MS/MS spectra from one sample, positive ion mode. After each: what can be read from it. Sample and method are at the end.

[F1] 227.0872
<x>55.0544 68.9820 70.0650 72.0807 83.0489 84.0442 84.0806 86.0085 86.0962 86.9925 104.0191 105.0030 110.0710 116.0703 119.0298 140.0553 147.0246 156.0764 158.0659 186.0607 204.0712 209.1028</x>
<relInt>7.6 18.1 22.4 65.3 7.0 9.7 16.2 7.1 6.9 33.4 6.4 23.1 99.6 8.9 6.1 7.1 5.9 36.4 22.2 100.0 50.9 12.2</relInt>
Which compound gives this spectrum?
By mass alone: 156.0764 C6H10N3O2+, 83.0489 C5H7O+. Formula: undetermined. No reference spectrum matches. RT 0.3 min.

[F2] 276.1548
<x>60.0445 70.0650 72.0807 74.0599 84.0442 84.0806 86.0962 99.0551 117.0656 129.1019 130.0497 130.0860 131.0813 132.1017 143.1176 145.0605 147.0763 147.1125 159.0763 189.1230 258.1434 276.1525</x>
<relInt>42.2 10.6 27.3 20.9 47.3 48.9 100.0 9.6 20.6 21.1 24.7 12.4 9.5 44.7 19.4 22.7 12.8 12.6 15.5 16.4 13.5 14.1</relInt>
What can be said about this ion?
[M+H]+ of C11H21N3O5; a weak lead is Ser-Gly-Leu, CC(C)CC(NC(=O)CNC(=O)C(N)CO)C(=O)O or something close to it. Class: Carboxylic acids and derivatives. RT 0.7 min.
Annotated peaks: 276.1525 = precursor; 258.1434 = C11H20N3O4+ (loss of H2O); 189.1230 = C8H17N2O3+ (loss of C3H5NO2); 159.0763 = C6H11N2O3+ (loss of C5H11NO2); 147.1125 = C6H15N2O2+ (loss of C5H7NO3); 147.0763 = C5H11N2O3+ (loss of C6H11NO2); 145.0605 = C5H9N2O3+ (loss of C6H13NO2); 143.1176 = C7H15N2O+ (loss of C4H7NO4); 132.1017 = C6H14NO2+ (loss of C5H8N2O3); 131.0813 = C5H11N2O2+ (loss of C6H11NO3); 130.0860 = C6H12NO2+ (loss of C5H10N2O3); 130.0497 = C5H8NO3+ (loss of C6H14N2O2); 129.1019 = C6H13N2O+ (loss of C5H9NO4); 117.0656 = C4H9N2O2+ (loss of C7H13NO3); 99.0551 = C4H7N2O+ (loss of C7H15NO4); 86.0962 = C5H12N+ (loss of C6H10N2O5); 84.0806 = C5H10N+ (loss of C6H12N2O5); 84.0442 = C4H6NO+ (loss of C7H16N2O4); 74.0599 = C3H8NO+; 72.0807 = C4H10N+; 70.0650 = C4H8N+; 60.0445 = C2H6NO+
Possible structures for C11H21N3O5 [M+H]+ (probability): Ser-Gly-Leu, CC(C)CC(NC(=O)CNC(=O)C(N)CO)C(=O)O, p=0.45; Ser-Gly-Ile, CCC(C)C(NC(=O)CNC(=O)C(N)CO)C(=O)O, p=0.05; not listed, p=0.50

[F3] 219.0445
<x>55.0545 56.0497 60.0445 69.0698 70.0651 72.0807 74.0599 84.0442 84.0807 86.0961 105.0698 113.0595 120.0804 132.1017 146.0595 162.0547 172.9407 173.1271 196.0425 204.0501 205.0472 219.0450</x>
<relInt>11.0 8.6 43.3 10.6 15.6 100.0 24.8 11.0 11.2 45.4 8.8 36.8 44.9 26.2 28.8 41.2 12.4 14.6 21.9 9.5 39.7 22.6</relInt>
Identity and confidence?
By mass alone: 113.0595 C6H9O2+, 84.0807 C5H10N+, 84.0442 C4H6NO+, 74.0599 C3H8NO+, 72.0807 C4H10N+, 70.0651 C4H8N+, 69.0698 C5H9+, 60.0445 C2H6NO+, 56.0497 C3H6N+, 55.0545 C4H7+. Commonly read as 70.0651 (proline immonium), though other structures fit. Formula: undetermined. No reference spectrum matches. RT 1.9 min.

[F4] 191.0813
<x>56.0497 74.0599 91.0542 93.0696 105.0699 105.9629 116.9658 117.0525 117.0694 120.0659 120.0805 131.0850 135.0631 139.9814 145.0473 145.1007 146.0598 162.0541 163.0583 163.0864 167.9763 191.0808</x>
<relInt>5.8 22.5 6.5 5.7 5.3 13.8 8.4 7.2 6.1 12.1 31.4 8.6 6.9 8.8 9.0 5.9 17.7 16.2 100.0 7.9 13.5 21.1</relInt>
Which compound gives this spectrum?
Losses from the precursor: CH3NO to 146.0598. By mass alone: 120.0805 C8H10N+, 117.0694 C9H9+, 105.0699 C8H9+, 93.0696 C7H9+, 91.0542 C7H7+, 56.0497 C3H6N+. Commonly read as 120.0805 (phenylalanine immonium), though other structures fit. Formula: undetermined. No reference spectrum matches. RT 1.9 min.

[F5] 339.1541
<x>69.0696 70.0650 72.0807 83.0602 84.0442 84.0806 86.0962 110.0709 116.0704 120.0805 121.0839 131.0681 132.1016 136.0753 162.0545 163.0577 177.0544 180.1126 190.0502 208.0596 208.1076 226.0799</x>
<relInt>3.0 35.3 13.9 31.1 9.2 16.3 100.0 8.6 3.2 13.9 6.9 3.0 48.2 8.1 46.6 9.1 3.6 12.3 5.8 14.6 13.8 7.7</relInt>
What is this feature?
Ion formula probably C16H23N2O6+. Class: Carboxylic acids and derivatives. RT 2.0 min.
Annotated peaks: 208.0596 = C10H10NO4+ (loss of C6H13NO2); 190.0502 = C10H8NO3+ (loss of C6H15NO3); 162.0545 = C9H8NO2+ (loss of C7H15NO4); 136.0753 = C8H10NO+; 132.1016 = C6H14NO2+; 120.0805 = C8H10N+; 86.0962 = C5H12N+; 84.0806 = C5H10N+; 84.0442 = C4H6NO+; 83.0602 = C4H7N2+; 72.0807 = C4H10N+; 70.0650 = C4H8N+

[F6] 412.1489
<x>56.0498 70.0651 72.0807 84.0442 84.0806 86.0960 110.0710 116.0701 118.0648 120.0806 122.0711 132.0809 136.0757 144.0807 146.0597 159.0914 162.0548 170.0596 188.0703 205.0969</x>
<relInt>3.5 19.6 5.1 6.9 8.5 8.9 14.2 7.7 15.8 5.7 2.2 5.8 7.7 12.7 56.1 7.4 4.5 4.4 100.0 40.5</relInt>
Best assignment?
Ion C21H22N3O6+, likely [M+H]+ of C21H21N3O6; structure open. Class: Carboxylic acids and derivatives. RT 2.0 min.
Annotated peaks: 205.0969 = C11H13N2O2+; 188.0703 = C11H10NO2+; 170.0596 = C11H8NO+; 162.0548 = C9H8NO2+; 159.0914 = C10H11N2+; 146.0597 = C9H8NO+; 144.0807 = C10H10N+; 136.0757 = C8H10NO+; 132.0809 = C9H10N+; 120.0806 = C8H10N+; 118.0648 = C8H8N+; 116.0701 = C5H10NO2+; 110.0710 = C5H8N3+; 86.0960 = C5H12N+; 84.0806 = C5H10N+; 84.0442 = C4H6NO+; 72.0807 = C4H10N+; 70.0651 = C4H8N+
Possible structures for C21H21N3O6 [M+H]+ (probability): O=C(NC(Cc1ccc(O)cc1)C(=O)O)NC(Cc1c[nH]c2ccccc12)C(=O)O (in silico), p=0.14; CC1(C(=O)O)CC(=CC=NC(Cc2c[nH]c3ccccc23)C(=O)O)C=C(C(=O)O)N1, p=0.03; not listed, p=0.83

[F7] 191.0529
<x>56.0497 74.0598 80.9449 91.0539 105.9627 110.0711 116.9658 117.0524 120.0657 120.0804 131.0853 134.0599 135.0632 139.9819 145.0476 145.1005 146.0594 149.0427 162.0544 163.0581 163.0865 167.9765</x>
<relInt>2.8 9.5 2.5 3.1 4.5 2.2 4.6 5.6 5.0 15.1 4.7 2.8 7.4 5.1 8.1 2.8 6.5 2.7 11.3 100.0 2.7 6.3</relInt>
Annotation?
Losses from the precursor: CO to 163.0581. By mass alone: 120.0804 C8H10N+. Commonly read as 120.0804 (phenylalanine immonium), though other structures fit. Formula: undetermined. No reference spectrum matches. RT 2.0 min.

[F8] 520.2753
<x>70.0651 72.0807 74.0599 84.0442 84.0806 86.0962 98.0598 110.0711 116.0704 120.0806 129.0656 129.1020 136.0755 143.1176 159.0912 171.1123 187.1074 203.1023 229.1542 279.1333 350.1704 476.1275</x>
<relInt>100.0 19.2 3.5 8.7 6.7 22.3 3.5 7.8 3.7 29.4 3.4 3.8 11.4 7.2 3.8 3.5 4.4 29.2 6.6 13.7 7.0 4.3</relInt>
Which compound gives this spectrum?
Ion C25H38N5O7+, likely [M+H]+ of C25H37N5O7; structure open. This scan alone may not settle the call. RT 2.3 min.
Annotated peaks: 350.1704 = C17H24N3O5+ (loss of C8H14N2O2); 279.1333 = C14H19N2O4+; 229.1542 = C11H21N2O3+; 203.1023 = C8H15N2O4+; 187.1074 = C8H15N2O3+; 143.1176 = C7H15N2O+; 136.0755 = C8H10NO+; 120.0806 = C8H10N+; 110.0711 = C5H8N3+; 86.0962 = C5H12N+; 84.0806 = C5H10N+; 84.0442 = C4H6NO+; 72.0807 = C4H10N+; 70.0651 = C4H8N+
Possible structures for C25H37N5O7 [M+H]+ (probability): CC(C)CC(N)C(=O)NC(CCC(N)=O)C(=O)N1CCCC1C(=O)NC(Cc1ccc(O)cc1)C(=O)O (in silico), p=0.13; not listed, p=0.87

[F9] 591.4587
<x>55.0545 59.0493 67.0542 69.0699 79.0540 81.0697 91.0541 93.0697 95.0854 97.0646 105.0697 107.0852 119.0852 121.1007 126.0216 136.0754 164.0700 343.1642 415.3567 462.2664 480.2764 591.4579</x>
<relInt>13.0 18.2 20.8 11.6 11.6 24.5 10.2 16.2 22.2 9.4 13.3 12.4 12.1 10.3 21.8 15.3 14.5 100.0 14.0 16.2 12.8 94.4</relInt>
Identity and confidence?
By mass alone: 136.0754 C8H10NO+, 121.1007 C9H13+, 119.0852 C9H11+, 107.0852 C8H11+, 105.0697 C8H9+, 97.0646 C6H9O+, 95.0854 C7H11+, 93.0697 C7H9+, 91.0541 C7H7+, 81.0697 C6H9+, 79.0540 C6H7+, 69.0699 C5H9+, 67.0542 C5H7+, 59.0493 C3H7O+, 55.0545 C4H7+. Commonly read as 136.0754 (tyrosine immonium), though other structures fit. Formula: undetermined. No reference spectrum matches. RT 3.3 min.

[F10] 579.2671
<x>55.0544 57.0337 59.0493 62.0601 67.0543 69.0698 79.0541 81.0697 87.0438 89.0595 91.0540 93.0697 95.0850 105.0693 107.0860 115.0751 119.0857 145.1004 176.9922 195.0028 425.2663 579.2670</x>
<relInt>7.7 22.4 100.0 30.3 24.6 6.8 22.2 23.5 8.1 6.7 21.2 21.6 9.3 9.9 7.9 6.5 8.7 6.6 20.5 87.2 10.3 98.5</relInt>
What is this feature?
Ion formula probably C28H45NaO9P+. Another ion of the same compound would help confirm this. RT 3.8 min.
Annotated peaks: 579.2670 = precursor; 195.0028 = C3H9NaO6P+; 176.9922 = C3H7NaO5P+; 145.1004 = C11H13+; 119.0857 = C9H11+; 115.0751 = C6H11O2+; 107.0860 = C8H11+; 105.0693 = C8H9+; 95.0850 = C7H11+; 93.0697 = C7H9+; 91.0540 = C7H7+; 89.0595 = C4H9O2+; 87.0438 = C4H7O2+; 81.0697 = C6H9+; 79.0541 = C6H7+; 69.0698 = C5H9+; 67.0543 = C5H7+; 59.0493 = C3H7O+; 57.0337 = C3H5O+; 55.0544 = C4H7+

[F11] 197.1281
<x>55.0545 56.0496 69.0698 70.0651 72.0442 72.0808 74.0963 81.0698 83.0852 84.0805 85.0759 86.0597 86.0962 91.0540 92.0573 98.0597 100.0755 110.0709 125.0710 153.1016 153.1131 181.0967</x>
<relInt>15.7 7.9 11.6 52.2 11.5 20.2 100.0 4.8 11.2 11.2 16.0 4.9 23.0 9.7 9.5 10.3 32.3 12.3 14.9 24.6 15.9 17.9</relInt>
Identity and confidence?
Ion formula probably C10H17N2O2+. RT 3.8 min.
Annotated peaks: 181.0967 = C9H13N2O2+ (loss of CH4); 153.1016 = C8H13N2O+ (loss of C2H4O); 125.0710 = C6H9N2O+ (loss of C4H8O); 100.0755 = C5H10NO+ (loss of C5H7NO); 98.0597 = C5H8NO+ (loss of C5H9NO); 91.0540 = C7H7+ (loss of C3H10N2O2); 86.0962 = C5H12N+ (loss of C5H5NO2); 86.0597 = C4H8NO+ (loss of C6H9NO); 85.0759 = C4H9N2+ (loss of C6H8O2); 84.0805 = C5H10N+ (loss of C5H7NO2); 83.0852 = C6H11+ (loss of C4H6N2O2); 81.0698 = C6H9+ (loss of C4H8N2O2); 74.0963 = C4H12N+ (loss of C6H5NO2); 72.0808 = C4H10N+ (loss of C6H7NO2); 72.0442 = C3H6NO+ (loss of C7H11NO); 70.0651 = C4H8N+ (loss of C6H9NO2); 69.0698 = C5H9+ (loss of C5H8N2O2); 56.0496 = C3H6N+ (loss of C7H11NO2); 55.0545 = C4H7+ (loss of C6H10N2O2)

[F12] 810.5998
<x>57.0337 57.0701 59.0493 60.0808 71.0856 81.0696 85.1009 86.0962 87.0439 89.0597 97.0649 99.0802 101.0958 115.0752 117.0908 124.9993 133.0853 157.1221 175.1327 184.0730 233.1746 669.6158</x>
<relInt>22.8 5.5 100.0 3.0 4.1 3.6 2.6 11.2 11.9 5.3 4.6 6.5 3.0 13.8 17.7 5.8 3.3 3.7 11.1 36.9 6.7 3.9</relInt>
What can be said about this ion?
Ion C46H85NO8P+, likely [M+H]+ of C46H84NO8P; structure open. Class: Glycerophospholipids. This scan alone may not settle the call. RT 3.8 min.
Annotated peaks: 233.1746 = C12H25O4+; 184.0730 = C5H15NO4P+; 175.1327 = C9H19O3+; 124.9993 = C2H6O4P+; 117.0908 = C6H13O2+; 115.0752 = C6H11O2+; 99.0802 = C6H11O+; 97.0649 = C6H9O+; 87.0439 = C4H7O2+; 86.0962 = C5H12N+; 71.0856 = C5H11+; 59.0493 = C3H7O+; 57.0701 = C4H9+; 57.0337 = C3H5O+

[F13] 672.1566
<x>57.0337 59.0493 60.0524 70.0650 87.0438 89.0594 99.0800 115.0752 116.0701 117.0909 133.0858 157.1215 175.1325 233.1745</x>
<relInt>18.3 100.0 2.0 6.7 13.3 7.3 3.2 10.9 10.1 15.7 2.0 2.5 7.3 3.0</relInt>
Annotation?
By mass alone: 117.0909 C6H13O2+, 116.0701 C5H10NO2+, 115.0752 C6H11O2+, 89.0594 C4H9O2+, 87.0438 C4H7O2+, 70.0650 C4H8N+, 59.0493 C3H7O+, 57.0337 C3H5O+. Formula: undetermined. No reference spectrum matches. RT 3.9 min.

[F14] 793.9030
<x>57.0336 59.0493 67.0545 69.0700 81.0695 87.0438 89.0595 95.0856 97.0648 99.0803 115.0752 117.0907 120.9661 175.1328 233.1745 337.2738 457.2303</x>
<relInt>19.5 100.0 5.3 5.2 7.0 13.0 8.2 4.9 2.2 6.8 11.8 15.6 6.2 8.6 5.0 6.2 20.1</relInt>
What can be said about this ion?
By mass alone: 117.0907 C6H13O2+, 115.0752 C6H11O2+, 99.0803 C6H11O+, 89.0595 C4H9O2+, 87.0438 C4H7O2+, 81.0695 C6H9+, 69.0700 C5H9+, 67.0545 C5H7+, 59.0493 C3H7O+, 57.0336 C3H5O+. Formula: undetermined. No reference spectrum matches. RT 4.1 min.

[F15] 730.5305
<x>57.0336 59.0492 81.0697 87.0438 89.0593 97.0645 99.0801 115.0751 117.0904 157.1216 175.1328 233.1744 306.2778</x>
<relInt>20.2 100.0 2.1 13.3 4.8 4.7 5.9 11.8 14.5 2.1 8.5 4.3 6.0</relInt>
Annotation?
Ion C36H76NO13+, likely [M+NH4]+ of C36H72O13; structure open. RT 4.2 min.
Annotated peaks: 306.2778 = C20H36NO+; 233.1744 = C12H25O4+; 175.1328 = C9H19O3+; 117.0904 = C6H13O2+; 115.0751 = C6H11O2+; 99.0801 = C6H11O+; 97.0645 = C6H9O+; 89.0593 = C4H9O2+; 87.0438 = C4H7O2+; 59.0492 = C3H7O+; 57.0336 = C3H5O+

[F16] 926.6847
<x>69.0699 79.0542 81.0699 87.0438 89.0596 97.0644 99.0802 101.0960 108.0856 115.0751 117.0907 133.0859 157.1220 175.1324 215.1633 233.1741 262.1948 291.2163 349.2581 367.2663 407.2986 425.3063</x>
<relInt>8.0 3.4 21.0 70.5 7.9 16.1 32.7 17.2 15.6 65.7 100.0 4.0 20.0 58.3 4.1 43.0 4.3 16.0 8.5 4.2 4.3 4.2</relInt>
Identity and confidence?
By mass alone: 157.1220 C9H17O2+, 117.0907 C6H13O2+, 115.0751 C6H11O2+, 101.0960 C6H13O+, 99.0802 C6H11O+, 97.0644 C6H9O+, 89.0596 C4H9O2+, 87.0438 C4H7O2+, 81.0699 C6H9+, 69.0699 C5H9+. Formula: undetermined. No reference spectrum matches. RT 4.3 min.

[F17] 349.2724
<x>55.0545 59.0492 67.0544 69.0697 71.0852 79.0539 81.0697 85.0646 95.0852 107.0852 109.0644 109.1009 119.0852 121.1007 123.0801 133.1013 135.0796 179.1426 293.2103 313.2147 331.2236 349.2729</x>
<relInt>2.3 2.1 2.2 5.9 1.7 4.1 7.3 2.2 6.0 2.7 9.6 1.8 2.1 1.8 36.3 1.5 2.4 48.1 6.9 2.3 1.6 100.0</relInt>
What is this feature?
[M+H]+ of C22H36O3; a weak lead is 12,15-Epoxy-13,14-dimethyleicosa-10,12,14-trienoic acid, CCCCCc1oc(C=CCCCCCCCCC(=O)O)c(C)c1C or something close to it. Class: Fatty Acyls. RT 4.5 min.
Annotated peaks: 349.2729 = precursor; 293.2103 = C18H29O3+ (loss of C4H8); 179.1426 = C12H19O+ (loss of C10H18O2); 135.0796 = C9H11O+; 123.0801 = C8H11O+; 119.0852 = C9H11+; 109.0644 = C7H9O+; 107.0852 = C8H11+; 95.0852 = C7H11+; 85.0646 = C5H9O+; 81.0697 = C6H9+; 79.0539 = C6H7+; 69.0697 = C5H9+; 67.0544 = C5H7+; 59.0492 = C3H7O+; 55.0545 = C4H7+
Possible structures for C22H36O3 [M+H]+ (probability): 12,15-Epoxy-13,14-dimethyleicosa-10,12,14-trienoic acid, CCCCCc1oc(C=CCCCCCCCCC(=O)O)c(C)c1C, p=0.54; not listed, p=0.46

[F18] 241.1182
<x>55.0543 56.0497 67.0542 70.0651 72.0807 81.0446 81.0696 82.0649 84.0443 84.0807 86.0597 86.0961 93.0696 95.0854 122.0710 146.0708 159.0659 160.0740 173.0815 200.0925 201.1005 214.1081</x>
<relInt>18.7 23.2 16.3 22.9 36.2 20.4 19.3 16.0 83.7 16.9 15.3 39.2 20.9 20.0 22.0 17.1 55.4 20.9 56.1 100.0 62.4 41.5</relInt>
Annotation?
Losses from the precursor: HCN to 214.1081. By mass alone: 173.0815 C9H9N4+, 159.0659 C8H7N4+, 146.0708 C8H8N3+, 122.0710 C6H8N3+, 95.0854 C7H11+, 93.0696 C7H9+, 86.0961 C5H12N+, 86.0597 C4H8NO+, 84.0807 C5H10N+, 84.0443 C4H6NO+, 82.0649 C5H8N+, 81.0696 C6H9+, 81.0446 C4H5N2+, 72.0807 C4H10N+, 70.0651 C4H8N+, 67.0542 C5H7+, 56.0497 C3H6N+, 55.0543 C4H7+. Commonly read as 86.0961 (leucine or isoleucine immonium), 84.0807 (lysine or pipecolate immonium), 84.0443 (glutamate or glutamine fragment), though other structures fit. Formula: undetermined. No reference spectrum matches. RT 5.2 min.

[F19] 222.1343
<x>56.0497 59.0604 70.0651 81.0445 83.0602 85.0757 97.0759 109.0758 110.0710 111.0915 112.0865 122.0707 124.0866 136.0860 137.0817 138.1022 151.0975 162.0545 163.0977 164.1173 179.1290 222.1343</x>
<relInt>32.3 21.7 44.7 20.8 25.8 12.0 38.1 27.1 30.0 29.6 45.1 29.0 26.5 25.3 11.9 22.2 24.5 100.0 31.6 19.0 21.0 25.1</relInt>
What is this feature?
Ion formula probably C10H16N5O+. Another ion of the same compound would help confirm this. RT 5.2 min.
Annotated peaks: 222.1343 = precursor; 179.1290 = C9H15N4+ (loss of HNCO); 164.1173 = C9H14N3+ (loss of CH2N2O); 163.0977 = C8H11N4+ (loss of C2H5NO); 151.0975 = C7H11N4+ (loss of C3H5NO); 138.1022 = C7H12N3+ (loss of C3H4N2O); 137.0817 = C6H9N4+ (loss of C4H7NO); 136.0860 = C7H10N3+ (loss of C3H6N2O); 124.0866 = C6H10N3+ (loss of C4H6N2O); 122.0707 = C6H8N3+ (loss of C4H8N2O); 112.0865 = C5H10N3+ (loss of C5H6N2O); 111.0915 = C6H11N2+ (loss of C4H5N3O); 110.0710 = C5H8N3+ (loss of C5H8N2O); 109.0758 = C6H9N2+ (loss of C4H7N3O); 97.0759 = C5H9N2+ (loss of C5H7N3O); 85.0757 = C4H9N2+ (loss of C6H7N3O); 83.0602 = C4H7N2+ (loss of C6H9N3O); 81.0445 = C4H5N2+ (loss of C6H11N3O); 70.0651 = C4H8N+ (loss of C6H8N4O); 59.0604 = C2H7N2+ (loss of C8H9N3O); 56.0497 = C3H6N+ (loss of C7H10N4O)

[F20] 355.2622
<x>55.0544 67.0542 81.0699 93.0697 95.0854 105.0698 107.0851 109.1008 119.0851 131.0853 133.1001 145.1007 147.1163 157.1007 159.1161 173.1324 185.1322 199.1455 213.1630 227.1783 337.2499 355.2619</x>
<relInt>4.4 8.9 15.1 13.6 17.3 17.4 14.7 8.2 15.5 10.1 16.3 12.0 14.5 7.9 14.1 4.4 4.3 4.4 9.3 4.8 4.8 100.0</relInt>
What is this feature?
By mass alone: 173.1324 C13H17+, 159.1161 C12H15+, 157.1007 C12H13+, 147.1163 C11H15+, 145.1007 C11H13+, 131.0853 C10H11+, 119.0851 C9H11+, 109.1008 C8H13+, 107.0851 C8H11+, 105.0698 C8H9+, 95.0854 C7H11+, 93.0697 C7H9+, 81.0699 C6H9+, 67.0542 C5H7+, 55.0544 C4H7+. Formula: undetermined. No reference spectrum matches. RT 5.2 min.

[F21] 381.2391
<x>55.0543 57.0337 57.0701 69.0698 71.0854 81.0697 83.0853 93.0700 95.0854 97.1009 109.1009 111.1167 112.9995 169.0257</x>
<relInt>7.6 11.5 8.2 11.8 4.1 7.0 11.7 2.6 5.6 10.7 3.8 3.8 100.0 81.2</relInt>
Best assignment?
By mass alone: 97.1009 C7H13+, 95.0854 C7H11+, 83.0853 C6H11+, 81.0697 C6H9+, 69.0698 C5H9+, 57.0701 C4H9+, 57.0337 C3H5O+, 55.0543 C4H7+. Ranked ion formulas (unconfirmed): C18H38O6P+ 0.35; C23H34NaO3+ 0.10. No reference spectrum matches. RT 5.7 min.

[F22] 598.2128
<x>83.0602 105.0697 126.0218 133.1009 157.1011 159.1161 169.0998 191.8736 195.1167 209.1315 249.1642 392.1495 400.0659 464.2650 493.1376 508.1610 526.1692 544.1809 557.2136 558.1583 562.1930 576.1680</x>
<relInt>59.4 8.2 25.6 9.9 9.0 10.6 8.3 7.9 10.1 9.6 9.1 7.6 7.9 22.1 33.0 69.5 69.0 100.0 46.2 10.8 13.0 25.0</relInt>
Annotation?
Losses from the precursor: 2 H2O to 562.1930, 3 H2O to 544.1809. By mass alone: 159.1161 C12H15+, 157.1011 C12H13+, 133.1009 C10H13+, 105.0697 C8H9+, 83.0602 C4H7N2+. Formula: undetermined. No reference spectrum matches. RT 5.7 min.

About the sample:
Source: Mus musculus
MS platform: Q Exactive
Treatment: uninfected control
Method: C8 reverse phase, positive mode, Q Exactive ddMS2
Time: 89 days post infection
Material: small intestine contents
Data set: Mice GIMap Small-Intestine Positive
